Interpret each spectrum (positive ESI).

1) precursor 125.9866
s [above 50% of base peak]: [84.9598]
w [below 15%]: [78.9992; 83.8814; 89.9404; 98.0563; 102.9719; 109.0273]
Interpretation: Likely inorganic or metal-containing ion. Estimated probability 0.80. tR 0.8 min.

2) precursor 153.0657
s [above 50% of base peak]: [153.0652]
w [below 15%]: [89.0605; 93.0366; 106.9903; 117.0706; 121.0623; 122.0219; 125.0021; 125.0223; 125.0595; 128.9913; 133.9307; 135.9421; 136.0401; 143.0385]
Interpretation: Tentatively N1-Methyl-4-pyridone-3-carboxamide, Cn1ccc(=O)c(C(N)=O)c1 or a related isomer (C7H8N2O2, [M+H]+). tR 0.8 min.

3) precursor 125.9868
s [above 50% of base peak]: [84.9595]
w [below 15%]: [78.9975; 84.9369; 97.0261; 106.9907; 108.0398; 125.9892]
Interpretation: Likely inorganic or metal-containing ion. Estimated probability 0.80. tR 0.9 min.

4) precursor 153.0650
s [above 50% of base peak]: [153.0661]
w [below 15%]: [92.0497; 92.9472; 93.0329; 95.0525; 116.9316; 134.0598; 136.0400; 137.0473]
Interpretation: Ion formula probably C7H9N2O2+. This scan alone may not settle the call. Estimated probability 0.68. tR 0.8 min.
Possible structures for C7H8N2O2 [M+H]+ (probability): 0.38 N1-Methyl-4-pyridone-3-carboxamide, Cn1ccc(=O)c(C(N)=O)c1; 0.62 something else
Peaks: 92.0497: C6H6N+ (loss of CH3NO2); 93.0329: C6H5O+ (loss of CH4N2O); 136.0400: C7H6NO2+ (loss of NH3); 137.0473: C7H7NO2+•; 153.0661: precursor

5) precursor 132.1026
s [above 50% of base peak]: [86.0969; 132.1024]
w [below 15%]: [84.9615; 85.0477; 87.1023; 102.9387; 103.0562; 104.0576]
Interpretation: Tentatively Leucine, CC(C)CC(N)C(=O)O or a related isomer (C6H13NO2, [M+H]+). Class: Carboxylic acids and derivatives. Estimated probability 0.60. tR 0.8 min.
Possible structures for C6H13NO2 [M+H]+ (probability): 0.60 Leucine, CC(C)CC(N)C(=O)O; 0.05 Isoleucine, CCC(C)C(N)C(=O)O; 0.35 something else
Peaks: 86.0969: C5H12N+ (loss of CH2O2); 132.1024: precursor

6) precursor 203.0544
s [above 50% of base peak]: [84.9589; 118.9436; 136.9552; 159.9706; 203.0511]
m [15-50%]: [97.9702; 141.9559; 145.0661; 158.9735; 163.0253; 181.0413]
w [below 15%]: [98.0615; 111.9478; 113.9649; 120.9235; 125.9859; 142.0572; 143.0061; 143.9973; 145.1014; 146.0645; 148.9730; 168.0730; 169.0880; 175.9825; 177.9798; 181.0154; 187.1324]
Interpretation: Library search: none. Formula: undetermined. Fragments with one fitting formula: 98.0615 C5H8NO+. tR 0.9 min.

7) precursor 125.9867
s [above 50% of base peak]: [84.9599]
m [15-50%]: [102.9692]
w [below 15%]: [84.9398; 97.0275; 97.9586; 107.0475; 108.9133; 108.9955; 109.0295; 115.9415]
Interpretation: Probably not a sample metabolite as such: calcium adduct ion, CaC3H4NO2+. This scan alone may not settle the call. Estimated probability 0.80. tR 0.9 min.

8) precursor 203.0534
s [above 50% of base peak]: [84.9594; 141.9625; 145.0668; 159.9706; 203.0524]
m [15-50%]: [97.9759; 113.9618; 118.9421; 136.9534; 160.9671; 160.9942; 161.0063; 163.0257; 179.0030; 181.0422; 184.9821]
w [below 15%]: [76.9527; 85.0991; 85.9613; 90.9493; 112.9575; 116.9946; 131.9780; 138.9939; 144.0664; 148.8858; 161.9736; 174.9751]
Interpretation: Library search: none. Formula: undetermined. Precursor loses C3H6 to 161.0063. tR 0.9 min.

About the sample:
Organism or sample type: Homo sapiens
Mass spectrometer: maXis 4G
Preparation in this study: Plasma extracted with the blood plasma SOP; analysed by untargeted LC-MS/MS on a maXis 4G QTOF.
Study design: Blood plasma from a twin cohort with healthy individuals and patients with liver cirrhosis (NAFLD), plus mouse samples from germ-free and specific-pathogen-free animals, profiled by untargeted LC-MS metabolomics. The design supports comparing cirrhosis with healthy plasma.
Material: blood plasma
Clinical group: liver cirrhosis
Dataset: Nobel twin study blood plasma
Tags: blood, serum, twins, NAFLD, Cirrhosis
Repository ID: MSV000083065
